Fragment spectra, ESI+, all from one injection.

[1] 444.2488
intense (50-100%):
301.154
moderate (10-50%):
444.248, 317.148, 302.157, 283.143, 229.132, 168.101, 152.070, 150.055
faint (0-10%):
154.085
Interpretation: Likely formula C24H33N3O5 ([M+H]+, ion C24H34N3O5+). Likely class: Tetrapyrroles and derivatives. Estimated probability 0.89. It comes off at 4.6 min.
Annotated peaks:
150.055 C8H8NO2+
152.070 C8H10NO2+
154.085 C8H12NO2+
168.101 C9H14NO2+
229.132 C14H17N2O+
283.143 C17H19N2O2+ (C7H15NO3 lost)
301.154 C17H21N2O3+ (C7H13NO2 lost)
317.148 C17H21N2O4+ (C7H13NO lost)
444.248 precursor

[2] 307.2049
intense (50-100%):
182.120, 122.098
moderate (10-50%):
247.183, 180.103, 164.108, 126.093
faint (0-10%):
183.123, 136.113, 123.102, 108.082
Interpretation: Precursor loses C2H4O2 to 247.183. It comes off at 5.9 min.

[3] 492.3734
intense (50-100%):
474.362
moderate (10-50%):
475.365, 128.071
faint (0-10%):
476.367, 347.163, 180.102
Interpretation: Likely formula C29H49NO5 ([M+H]+, ion C29H50NO5+). It comes off at 5.0 min.

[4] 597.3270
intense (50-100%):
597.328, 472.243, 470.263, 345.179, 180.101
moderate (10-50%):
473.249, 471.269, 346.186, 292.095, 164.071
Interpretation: Unassigned. It comes off at 4.7 min.

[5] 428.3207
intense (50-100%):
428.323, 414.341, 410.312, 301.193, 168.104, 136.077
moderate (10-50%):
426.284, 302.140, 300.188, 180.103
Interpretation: Precursor loses H2O to 410.312. It comes off at 5.9 min.

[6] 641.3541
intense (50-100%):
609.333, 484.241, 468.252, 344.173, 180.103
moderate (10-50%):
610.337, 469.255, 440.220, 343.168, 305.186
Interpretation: No confident match or formula. It comes off at 4.9 min.

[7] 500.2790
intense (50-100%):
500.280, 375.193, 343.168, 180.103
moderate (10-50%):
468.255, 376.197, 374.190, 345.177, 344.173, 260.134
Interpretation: Precursor loses CH4O to 468.255. It comes off at 5.1 min.

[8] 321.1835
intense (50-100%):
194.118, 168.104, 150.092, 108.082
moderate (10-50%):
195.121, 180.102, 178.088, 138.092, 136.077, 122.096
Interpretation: Tentative composition C17H25N2O4+. Another ion of the same compound would help confirm this. It comes off at 5.1 min.

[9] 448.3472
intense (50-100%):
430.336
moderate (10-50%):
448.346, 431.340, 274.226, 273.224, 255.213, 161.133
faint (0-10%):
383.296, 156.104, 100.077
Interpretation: Precursor loses H2O to 430.336. Small ions: 161.133 C12H17+. Candidate ion formulas, none certain: C24H50NO4S+ (score 0.16, explains 68%). It comes off at 5.2 min.

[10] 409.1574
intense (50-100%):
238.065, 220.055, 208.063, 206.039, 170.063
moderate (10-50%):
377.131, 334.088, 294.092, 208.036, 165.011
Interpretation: Reads as metal adduct ion. Estimated probability 0.68. It comes off at 6.0 min.

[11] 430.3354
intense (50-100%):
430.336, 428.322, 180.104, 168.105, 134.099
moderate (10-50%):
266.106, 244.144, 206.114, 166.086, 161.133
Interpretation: Small ions: 161.133 C12H17+. It comes off at 5.6 min.

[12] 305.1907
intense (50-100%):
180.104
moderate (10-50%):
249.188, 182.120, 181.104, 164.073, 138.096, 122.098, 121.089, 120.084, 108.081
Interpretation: Unassigned. It comes off at 6.3 min.

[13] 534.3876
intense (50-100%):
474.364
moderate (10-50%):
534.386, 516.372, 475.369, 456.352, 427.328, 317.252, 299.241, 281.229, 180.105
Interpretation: Precursor loses C2H4O2 to 474.364. It comes off at 6.2 min.

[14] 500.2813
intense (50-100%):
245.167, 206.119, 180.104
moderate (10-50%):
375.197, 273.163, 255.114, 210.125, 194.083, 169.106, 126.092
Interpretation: Small ions: 126.092 C7H12NO+. It comes off at 5.5 min.

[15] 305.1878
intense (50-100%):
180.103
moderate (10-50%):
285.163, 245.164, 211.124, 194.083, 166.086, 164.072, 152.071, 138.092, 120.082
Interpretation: Likely formula C17H24N2O3 ([M+H]+, ion C17H25N2O3+). This scan alone may not settle the call. Estimated probability 0.71. It comes off at 5.1 min.
Annotated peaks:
138.092 C8H12NO+ (C9H13NO2 lost)
152.071 C8H10NO2+ (C9H15NO lost)
166.086 C9H12NO2+ (C8H13NO lost)
180.103 C10H14NO2+ (C7H11NO lost)
211.124 C14H15N2+ (C3H10O3 lost)
245.164 C15H21N2O+ (C2H4O2 lost)

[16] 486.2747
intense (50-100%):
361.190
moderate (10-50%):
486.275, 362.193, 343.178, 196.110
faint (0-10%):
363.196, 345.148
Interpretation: Not annotated. It comes off at 5.0 min.

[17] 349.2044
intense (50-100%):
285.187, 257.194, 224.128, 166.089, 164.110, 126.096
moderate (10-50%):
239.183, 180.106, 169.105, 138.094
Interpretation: Precursor loses CH2O2 + H2O to 285.187. It comes off at 5.5 min.

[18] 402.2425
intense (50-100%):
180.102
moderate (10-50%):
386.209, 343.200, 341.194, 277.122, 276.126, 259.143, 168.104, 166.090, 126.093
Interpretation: No confident match or formula. It comes off at 5.6 min.

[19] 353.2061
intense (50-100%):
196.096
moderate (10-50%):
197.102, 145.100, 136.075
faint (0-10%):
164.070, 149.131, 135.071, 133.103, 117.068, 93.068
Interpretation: Unknown. It comes off at 4.7 min.

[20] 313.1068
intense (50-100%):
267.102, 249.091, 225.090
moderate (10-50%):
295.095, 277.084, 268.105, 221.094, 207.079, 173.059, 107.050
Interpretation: Likely formula C18H16O5 ([M+H]+, ion C18H17O5+). Estimated probability 0.89. It comes off at 4.7 min.
Annotated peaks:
107.050 C7H7O+
173.059 C11H9O2+ (C7H8O3 lost)
207.079 C15H11O+ (C3H6O4 lost)
221.094 C16H13O+ (C2H4O4 lost)
225.090 C15H13O2+ (C3H4O3 lost)
249.091 C17H13O2+ (CH2O2 + H2O lost)
267.102 C17H15O3+ (CH2O2 lost)
277.084 C18H13O3+ (2 H2O lost)
295.095 C18H15O4+ (H2O lost)

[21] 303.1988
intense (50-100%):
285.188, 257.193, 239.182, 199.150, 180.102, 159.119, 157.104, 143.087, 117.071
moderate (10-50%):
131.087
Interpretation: Precursor loses H2O to 285.188, CH2O2 to 257.193, CH2O2 + H2O to 239.182. Small ions: 117.071 C9H9+. It comes off at 5.5 min.

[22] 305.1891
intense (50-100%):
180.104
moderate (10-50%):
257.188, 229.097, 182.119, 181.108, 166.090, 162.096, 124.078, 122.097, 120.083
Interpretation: Small ions: 122.097 C8H12N+. It comes off at 5.7 min.

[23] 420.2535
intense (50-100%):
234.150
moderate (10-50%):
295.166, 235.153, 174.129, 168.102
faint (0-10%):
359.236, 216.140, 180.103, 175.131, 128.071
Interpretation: Tentative composition C22H34N3O5+. It comes off at 5.0 min.

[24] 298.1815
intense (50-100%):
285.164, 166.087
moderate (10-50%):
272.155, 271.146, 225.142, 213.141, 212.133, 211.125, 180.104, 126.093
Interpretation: Not annotated. It comes off at 5.3 min.

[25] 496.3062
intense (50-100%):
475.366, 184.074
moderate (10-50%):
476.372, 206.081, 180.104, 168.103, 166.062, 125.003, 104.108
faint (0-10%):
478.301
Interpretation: A weak lead: PC 15:0, C23H46NO8P, [M+H]+. This scan alone may not settle the call. Estimated probability 0.51. It comes off at 5.2 min.
Annotated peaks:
104.108 C5H14NO+
166.062 C5H13NO3P+
168.103 C9H14NO2+
206.081 C11H12NO3+

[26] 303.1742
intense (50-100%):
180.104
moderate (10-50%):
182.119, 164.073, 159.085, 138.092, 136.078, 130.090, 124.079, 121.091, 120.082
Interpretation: Small ions: 138.092 C8H12NO+. It comes off at 5.9 min.

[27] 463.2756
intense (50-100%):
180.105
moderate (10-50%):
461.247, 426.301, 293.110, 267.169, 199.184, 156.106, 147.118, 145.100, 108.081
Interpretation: Small ions: 108.081 C7H10N+. It comes off at 5.8 min.

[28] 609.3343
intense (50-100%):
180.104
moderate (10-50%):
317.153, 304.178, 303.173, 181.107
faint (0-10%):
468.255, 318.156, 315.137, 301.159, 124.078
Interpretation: Tentative composition C33H45N4O7+. It comes off at 5.7 min.

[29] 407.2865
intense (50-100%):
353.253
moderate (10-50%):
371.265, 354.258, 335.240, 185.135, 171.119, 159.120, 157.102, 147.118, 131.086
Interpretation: Tentative composition C23H39N2O4+. This scan alone may not settle the call. Much of the strong signal is not assigned to this ion. It comes off at 6.4 min.

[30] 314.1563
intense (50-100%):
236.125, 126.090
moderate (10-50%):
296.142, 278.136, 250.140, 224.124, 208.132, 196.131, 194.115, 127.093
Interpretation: Precursor loses 2 H2O to 278.136, CH2O2 + H2O to 250.140. It comes off at 4.5 min.

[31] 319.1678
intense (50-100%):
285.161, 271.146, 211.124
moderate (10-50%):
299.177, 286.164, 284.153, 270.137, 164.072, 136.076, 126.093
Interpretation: Small ions: 136.076 C8H10NO+. Candidate ion formulas, none certain: C14H27N2O4S+ (score 0.28, explains 78%). It comes off at 4.9 min.

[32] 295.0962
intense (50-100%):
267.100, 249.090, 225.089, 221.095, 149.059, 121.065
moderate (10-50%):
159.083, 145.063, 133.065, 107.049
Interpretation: Likely formula C18H14O4 ([M+H]+, ion C18H15O4+). Estimated probability 0.82. It comes off at 4.7 min.
Annotated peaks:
107.049 C7H7O+ (C11H8O3 lost)
121.065 C8H9O+ (C10H6O3 lost)
133.065 C9H9O+ (C9H6O3 lost)
145.063 C10H9O+ (C8H6O3 lost)
149.059 C9H9O2+ (C9H6O2 lost)
221.095 C16H13O+ (C2H2O3 lost)
225.089 C15H13O2+ (C3H2O2 lost)
249.090 C17H13O2+ (CH2O2 lost)
267.100 C17H15O3+ (CO lost)
Structure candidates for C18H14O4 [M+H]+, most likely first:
0.31 HMTQ, C=C1c2ccc3c(c2CCC1O)C(=O)C(=O)c1c(C)coc1-3
0.69 none of these

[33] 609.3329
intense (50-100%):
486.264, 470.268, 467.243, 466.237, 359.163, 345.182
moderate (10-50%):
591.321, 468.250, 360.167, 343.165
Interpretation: Likely formula C33H44N4O7 ([M+H]+, ion C33H45N4O7+). Likely class: Tetrapyrroles and derivatives. This scan alone may not settle the call. Estimated probability 0.84. It comes off at 5.1 min.
Annotated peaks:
343.165 C19H23N2O4+
359.163 C24H23O3+
466.237 C31H32NO3+ (C2H13N3O4 lost)
467.243 C28H35O6+ (C5H10N4O lost)
486.264 C31H36NO4+ (C2H9N3O3 lost)
591.321 C33H43N4O6+ (H2O lost)

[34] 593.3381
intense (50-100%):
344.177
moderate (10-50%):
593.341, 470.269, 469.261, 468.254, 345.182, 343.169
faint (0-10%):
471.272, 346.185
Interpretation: Tentative composition C33H45N4O6+. This scan alone may not settle the call. Estimated probability 0.80. It comes off at 5.3 min.
Annotated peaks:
343.169 C24H23O2+
344.177 C22H22N3O+
468.254 C31H34NO3+ (C2H11N3O3 lost)
470.269 C31H36NO3+ (C2H9N3O3 lost)
Structure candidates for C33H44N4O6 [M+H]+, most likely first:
0.09 CCC1=C(C)C(=O)NC1CC1=NC(=Cc2[nH]c(CC3NC(=O)C(CC)C3C)c(C)c2CCC(=O)O)C(CCC(=O)O)=C1C (in silico)
0.03 CCC=C(C)C(Cc1[nH]c(C=C2N=C(CC3NC(=O)C(C)=C3CC)C(C)=C2CCC(=O)O)c(CCC(=O)O)c1C)NC=O
0.88 none of these

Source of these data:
Organisms in the study include: Homo sapiens, Rattus norvegicus
MS platform: maXis
Preparation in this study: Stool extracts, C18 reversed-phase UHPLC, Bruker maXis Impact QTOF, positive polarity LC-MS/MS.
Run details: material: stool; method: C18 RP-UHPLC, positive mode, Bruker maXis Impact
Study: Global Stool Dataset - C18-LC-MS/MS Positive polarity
Keywords: Stool
